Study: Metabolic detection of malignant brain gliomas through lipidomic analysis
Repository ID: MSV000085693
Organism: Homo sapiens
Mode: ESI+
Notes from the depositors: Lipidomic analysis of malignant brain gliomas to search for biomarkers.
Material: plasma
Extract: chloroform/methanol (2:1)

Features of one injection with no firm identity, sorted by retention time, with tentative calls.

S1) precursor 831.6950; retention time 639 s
184.0733 1000
86.0970 173 [C5H12N+]
125.0000 101 [C2H6O4P+]
831.6920 38 [C47H96N2O7P+ (precursor)]
60.0816 33
185.0768 30
59.0612 24
Annotation: Ion formula probably C47H96N2O7P+. Another ion of the same compound would help confirm this. Estimated probability 0.67.

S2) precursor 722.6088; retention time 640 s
369.3515 1000 [C27H45+]
59.0612 288
147.1169 217 [C11H15+]
81.0705 211 [C6H9+]
161.1324 199 [C12H17+]
370.3546 194
95.0860 188 [C7H11+]
109.1016 168 [C8H13+]
135.1169 145 [C10H15+]
175.1480 92 [C13H19+]
149.1324 83 [C11H17+]
83.0862 75 [C6H11+]
107.0858 74 [C8H11+]
121.1014 72 [C9H13+]
Annotation: Probably CE 20:4;O2, C47H76O4, as [M+NH4]+. Estimated probability 0.88.

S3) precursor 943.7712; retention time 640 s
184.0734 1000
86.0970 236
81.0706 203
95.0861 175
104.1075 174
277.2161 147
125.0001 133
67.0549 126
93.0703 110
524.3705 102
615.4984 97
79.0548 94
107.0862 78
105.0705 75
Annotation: Fragments with one fitting formula: 107.0862 C8H11+, 105.0705 C8H9+, 104.1075 C5H14NO+, 95.0861 C7H11+, 93.0703 C7H9+, 86.0970 C5H12N+, 81.0706 C6H9+, 79.0548 C6H7+, 67.0549 C5H7+. Possible markers: 104.1075 (choline). Formula: undetermined. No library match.

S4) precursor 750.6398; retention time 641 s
88.1126 1000
369.3515 725 [C27H45+]
184.0733 252
367.3358 233 [C27H43+]
81.0705 199 [C6H9+]
95.0860 193 [C7H11+]
147.1169 167 [C11H15+]
109.1015 163 [C8H13+]
293.2110 159 [C18H29O3+]
161.1325 154 [C12H17+]
370.3547 143
159.1168 133 [C12H15+]
59.0612 122
135.1170 116 [C10H15+]
Annotation: Ion formula probably C49H84NO4+. Estimated probability 0.50.

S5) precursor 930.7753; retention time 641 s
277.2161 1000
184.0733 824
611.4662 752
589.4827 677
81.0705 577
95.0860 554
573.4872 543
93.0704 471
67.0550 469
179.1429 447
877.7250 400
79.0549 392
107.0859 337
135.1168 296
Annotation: Fragments with one fitting formula: 135.1168 C10H15+, 107.0859 C8H11+, 95.0860 C7H11+, 93.0704 C7H9+, 81.0705 C6H9+, 79.0549 C6H7+, 67.0550 C5H7+. Formula: undetermined. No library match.

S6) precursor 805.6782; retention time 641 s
184.0734 1000
86.0970 167 [C5H12N+]
59.0612 141 [C2H7N2+]
125.0001 85 [C2H6O4P+]
185.0771 59
805.6702 39
60.0816 35
88.1126 34
369.3518 23
Annotation: Ion formula probably C45H94N2O7P+. Estimated probability 0.68.

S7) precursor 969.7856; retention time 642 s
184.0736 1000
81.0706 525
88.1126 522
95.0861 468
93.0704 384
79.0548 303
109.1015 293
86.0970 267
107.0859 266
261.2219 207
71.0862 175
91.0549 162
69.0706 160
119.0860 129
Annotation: Fragments with one fitting formula: 119.0860 C9H11+, 109.1015 C8H13+, 107.0859 C8H11+, 95.0861 C7H11+, 93.0704 C7H9+, 91.0549 C7H7+, 88.1126 C5H14N+, 86.0970 C5H12N+, 81.0706 C6H9+, 79.0548 C6H7+, 71.0862 C5H11+, 69.0706 C5H9+. Possible markers: 91.0549 (benzyl or tropylium). Formula: undetermined. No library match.

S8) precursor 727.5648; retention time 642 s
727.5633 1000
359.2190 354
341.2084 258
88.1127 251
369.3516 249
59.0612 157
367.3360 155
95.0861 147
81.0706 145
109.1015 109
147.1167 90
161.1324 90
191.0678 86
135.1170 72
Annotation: Fragments with one fitting formula: 135.1170 C10H15+, 109.1015 C8H13+, 95.0861 C7H11+, 88.1127 C5H14N+, 81.0706 C6H9+, 59.0612 C2H7N2+. Formula: undetermined. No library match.

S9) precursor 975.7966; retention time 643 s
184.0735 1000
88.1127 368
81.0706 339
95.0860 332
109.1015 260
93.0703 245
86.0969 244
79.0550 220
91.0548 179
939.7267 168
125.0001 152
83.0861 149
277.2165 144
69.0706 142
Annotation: Fragments with one fitting formula: 109.1015 C8H13+, 95.0860 C7H11+, 93.0703 C7H9+, 91.0548 C7H7+, 88.1127 C5H14N+, 86.0969 C5H12N+, 83.0861 C6H11+, 81.0706 C6H9+, 79.0550 C6H7+, 69.0706 C5H9+. Possible markers: 91.0548 (benzyl or tropylium). Formula: undetermined. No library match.

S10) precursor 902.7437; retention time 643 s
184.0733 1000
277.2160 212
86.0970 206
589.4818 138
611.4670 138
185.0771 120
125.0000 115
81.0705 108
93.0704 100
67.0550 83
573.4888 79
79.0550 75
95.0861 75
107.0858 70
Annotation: Fragments with one fitting formula: 107.0858 C8H11+, 95.0861 C7H11+, 93.0704 C7H9+, 86.0970 C5H12N+, 81.0705 C6H9+, 79.0550 C6H7+, 67.0550 C5H7+. Formula: undetermined. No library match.

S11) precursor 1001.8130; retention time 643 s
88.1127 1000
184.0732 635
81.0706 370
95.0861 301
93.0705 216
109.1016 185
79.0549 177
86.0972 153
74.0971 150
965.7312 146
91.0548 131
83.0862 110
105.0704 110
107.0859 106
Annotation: Fragments with one fitting formula: 109.1016 C8H13+, 107.0859 C8H11+, 105.0704 C8H9+, 95.0861 C7H11+, 93.0705 C7H9+, 91.0548 C7H7+, 88.1127 C5H14N+, 86.0972 C5H12N+, 83.0862 C6H11+, 81.0706 C6H9+, 79.0549 C6H7+, 74.0971 C4H12N+. Formula: undetermined. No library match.

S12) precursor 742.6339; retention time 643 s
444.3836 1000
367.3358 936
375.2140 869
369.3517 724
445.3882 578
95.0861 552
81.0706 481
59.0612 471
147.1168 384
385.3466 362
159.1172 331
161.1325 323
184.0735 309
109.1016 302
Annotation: Ranked ion formulas (unconfirmed): C47H84NO5+ (score 0.57, explains 95%). If C47H84NO5+: main product ions: 445.3882 C26H53O5+, 444.3836 C29H50NO2+, 385.3466 C27H45O+, 369.3517 C27H45+, 367.3358 C27H43+, 161.1325 C12H17+, 159.1172 C12H15+, 147.1168 C11H15+, 109.1016 C8H13+, 95.0861 C7H11+, 81.0706 C6H9+. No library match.

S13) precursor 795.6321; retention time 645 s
59.0612 1000 [C2H7N2+]
184.0733 295
339.2891 280
403.3128 165
81.0706 147 [C6H9+]
367.3355 145
383.3302 106
86.0970 104 [C5H12N+]
109.1014 94 [C8H13+]
95.0859 92 [C7H11+]
369.3511 85
173.1172 84
159.1170 84 [C12H15+]
74.0970 83 [C4H12N+]
Annotation: Ion C44H89N2NaO6P+, likely [M+Na]+ of C44H89N2O6P; structure open. This scan alone may not settle the call. Estimated probability 0.82.

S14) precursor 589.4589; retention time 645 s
589.4588 1000 [C38H62NaO3+ (precursor)]
221.1147 675 [C11H18NaO3+]
59.0612 65
95.0860 44 [C7H11+]
109.1016 43 [C8H13+]
222.1186 39
81.0705 36 [C6H9+]
147.1173 36 [C11H15+]
369.3510 35
283.2634 33 [C18H35O2+]
161.1328 30 [C12H17+]
83.0861 28 [C6H11+]
121.1016 14
Annotation: Tentatively the lipid CE 11:2;O (C38H62O3, [M+Na]+). Estimated probability 0.61.

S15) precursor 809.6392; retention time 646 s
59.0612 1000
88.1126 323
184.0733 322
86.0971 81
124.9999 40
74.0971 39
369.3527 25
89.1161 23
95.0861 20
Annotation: Tentatively the lipid SM 40:2;O2 (C45H89N2O6P, [M+Na]+). The selected precursor is its M+2 isotope peak. Estimated probability 0.56.

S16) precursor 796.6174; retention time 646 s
59.0612 1000
403.3126 561
367.3358 475
184.0734 463
173.1176 377 [C9H17O3+]
399.3617 290
109.1016 277 [C8H13+]
81.0706 254 [C6H9+]
95.0860 251 [C7H11+]
159.1169 232 [C12H15+]
339.2889 228
155.1064 192 [C9H15O2+]
71.0499 173 [C4H7O+]
71.0862 169 [C5H11+]
Annotation: Ion formula probably C44H88NNaO7P+. This scan alone may not settle the call. Estimated probability 0.72.

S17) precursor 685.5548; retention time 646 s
369.3516 1000
147.1168 362 [C11H15+]
161.1324 345 [C12H17+]
95.0861 298 [C7H11+]
81.0705 280 [C6H9+]
109.1015 270 [C8H13+]
135.1171 236 [C10H15+]
317.2112 198
370.3548 161
149.1325 153 [C11H17+]
175.1482 142 [C13H19+]
71.0863 140 [C5H11+]
107.0860 127 [C8H11+]
105.0702 124 [C8H9+]
Annotation: Ion C45H74NaO3+, likely [M+Na]+ of C45H74O3; structure open. Another ion of the same compound would help confirm this. Estimated probability 0.80.

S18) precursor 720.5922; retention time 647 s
369.3516 1000
59.0612 801
147.1168 371 [C11H15+]
95.0861 334 [C7H11+]
161.1324 293 [C12H17+]
109.1015 290 [C8H13+]
81.0705 287 [C6H9+]
370.3545 269
317.2111 261
135.1170 252 [C10H15+]
175.1482 144 [C13H19+]
69.0706 140 [C5H9+]
71.0863 140 [C5H11+]
121.1016 132 [C9H13+]
Annotation: Ion formula probably C45H79NNaO4+. Another ion of the same compound would help confirm this. Estimated probability 0.74.

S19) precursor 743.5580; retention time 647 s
743.5571 1000 [C47H76NaO5+ (precursor)]
375.2142 698
369.3517 601
59.0612 464
95.0860 237 [C7H11+]
81.0706 219 [C6H9+]
367.3354 216
147.1169 207 [C11H15+]
161.1325 159 [C12H17+]
109.1016 147 [C8H13+]
184.0737 134
135.1176 114 [C10H15+]
69.0707 113 [C5H9+]
121.1017 109 [C9H13+]
Annotation: Ion C47H76NaO5+, likely [M+Na]+ of C47H76O5; structure open. Class: Steroids and steroid derivatives. Another ion of the same compound would help confirm this. Estimated probability 0.84.

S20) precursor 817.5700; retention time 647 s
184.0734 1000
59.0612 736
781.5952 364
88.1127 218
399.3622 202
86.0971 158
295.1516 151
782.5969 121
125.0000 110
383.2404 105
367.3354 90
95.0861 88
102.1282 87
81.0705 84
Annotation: Losses from the precursor: HCl to 781.5952. Fragments with one fitting formula: 102.1282 C6H16N+, 95.0861 C7H11+, 88.1127 C5H14N+, 86.0971 C5H12N+, 81.0705 C6H9+, 59.0612 C2H7N2+. Formula: undetermined. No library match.

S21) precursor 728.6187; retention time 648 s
367.3359 1000 [C27H43+]
369.3515 928 [C27H45+]
81.0705 503 [C6H9+]
95.0860 448 [C7H11+]
147.1168 401 [C11H15+]
109.1015 366 [C8H13+]
385.3463 365 [C27H45O+]
159.1169 311 [C12H15+]
105.0703 278 [C8H9+]
161.1324 251 [C12H17+]
135.1169 244 [C10H15+]
370.3546 231
67.0550 227 [C5H7+]
133.1014 226 [C10H13+]
Annotation: Ion C46H82NO5+, likely [M+NH4]+ of C46H78O5; structure open. This scan alone may not settle the call. Estimated probability 0.71.

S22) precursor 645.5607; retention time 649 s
367.3360 1000 [C27H43+]
369.3513 895 [C27H45+]
95.0861 816 [C7H11+]
645.5592 717 [C45H73O2+ (precursor)]
81.0705 651 [C6H9+]
365.3207 600 [C27H41+]
147.1168 500 [C11H15+]
74.0972 491
161.1324 475 [C12H17+]
109.1016 471 [C8H13+]
135.1171 457 [C10H15+]
93.0704 439 [C7H9+]
67.0550 361 [C5H7+]
107.0859 358 [C8H11+]
Annotation: Ion formula probably C45H73O2+. Another ion of the same compound would help confirm this. Estimated probability 0.88.

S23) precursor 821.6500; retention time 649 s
184.0734 1000
88.1127 532 [C5H14N+]
59.0612 499 [C2H7N2+]
86.0970 239 [C5H12N+]
399.3620 216
821.6459 186 [C46H91N2NaO6P+ (precursor)]
102.1282 150 [C6H16N+]
638.5784 129
367.3357 95
125.0000 87
337.2730 80
81.0706 70 [C6H9+]
146.9818 65 [C2H5NaO4P+]
95.0860 63 [C7H11+]
Annotation: Ion formula probably C46H91N2NaO6P+. Estimated probability 0.59.

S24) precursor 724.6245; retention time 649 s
367.3358 1000 [C27H43+]
369.3519 974 [C27H45+]
295.2266 793 [C18H31O3+]
277.2164 685 [C18H29O2+]
59.0612 552
81.0705 546 [C6H9+]
95.0861 494 [C7H11+]
370.3553 449
357.2032 447
88.1127 408
179.1429 373 [C12H19O+]
385.3466 368 [C27H45O+]
161.1325 346 [C12H17+]
109.1015 326 [C8H13+]
Annotation: Ion formula probably C47H82NO4+. Estimated probability 0.78.

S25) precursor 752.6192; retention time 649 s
369.3516 1000
59.0612 333
147.1169 305 [C11H15+]
95.0860 267 [C7H11+]
161.1325 266 [C12H17+]
81.0706 220 [C6H9+]
109.1017 219 [C8H13+]
135.1170 218 [C10H15+]
88.1127 217 [C5H14N+]
370.3545 209
74.0971 181 [C4H12N+]
149.1325 129 [C11H17+]
121.1014 128 [C9H13+]
123.1170 125 [C9H15+]
Annotation: Ion formula probably C46H83NNaO5+. Another ion of the same compound would help confirm this. Estimated probability 0.62.

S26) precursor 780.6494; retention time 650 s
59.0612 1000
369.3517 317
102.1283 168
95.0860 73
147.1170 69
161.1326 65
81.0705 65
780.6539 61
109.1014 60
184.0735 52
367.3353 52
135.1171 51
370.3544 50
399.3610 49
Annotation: Fragments with one fitting formula: 161.1326 C12H17+, 147.1170 C11H15+, 135.1171 C10H15+, 109.1014 C8H13+, 102.1283 C6H16N+, 95.0860 C7H11+, 81.0705 C6H9+, 59.0612 C2H7N2+. Formula: undetermined. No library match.

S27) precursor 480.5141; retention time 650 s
480.5139 1000 [C32H66NO+ (precursor)]
88.1127 155 [C5H14N+]
256.2633 62 [C16H34NO+]
89.1159 47
88.0763 44 [C4H10NO+]
57.0707 41 [C4H9+]
228.2320 38 [C14H30NO+]
71.0863 31 [C5H11+]
284.2944 27 [C18H38NO+]
102.0918 24 [C5H12NO+]
85.1018 14 [C6H13+]
74.0606 11 [C3H8NO+]
69.0705 9 [C5H9+]
339.2890 7
Annotation: Ion formula probably C32H66NO+. This scan alone may not settle the call. Estimated probability 0.68.
Structure candidates for C32H65NO [M+H]+, most likely first: CCCCCCCCCCCCCCCCCCCCCCCCCCC(=O)NCCCCC (in silico) 7%; N-hexadecylhexadecanamide, CCCCCCCCCCCCCCCCNC(=O)CCCCCCCCCCCCCCC 6%; N-tetradecyloctadecanamide, CCCCCCCCCCCCCCCCCC(=O)NCCCCCCCCCCCCCC 5%; not listed 82%

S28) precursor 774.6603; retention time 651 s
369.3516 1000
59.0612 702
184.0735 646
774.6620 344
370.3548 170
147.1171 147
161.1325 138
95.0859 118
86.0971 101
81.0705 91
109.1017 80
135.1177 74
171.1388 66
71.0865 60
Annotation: Fragments with one fitting formula: 161.1325 C12H17+, 147.1171 C11H15+, 135.1177 C10H15+, 109.1017 C8H13+, 95.0859 C7H11+, 86.0971 C5H12N+, 81.0705 C6H9+, 71.0865 C5H11+, 59.0612 C2H7N2+. Formula: undetermined. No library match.

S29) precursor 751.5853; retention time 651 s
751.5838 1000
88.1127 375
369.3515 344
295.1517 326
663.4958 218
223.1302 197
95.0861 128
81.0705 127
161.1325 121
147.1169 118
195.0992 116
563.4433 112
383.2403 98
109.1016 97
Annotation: Fragments with one fitting formula: 161.1325 C12H17+, 147.1169 C11H15+, 109.1016 C8H13+, 95.0861 C7H11+, 88.1127 C5H14N+, 81.0705 C6H9+. Formula: undetermined. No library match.
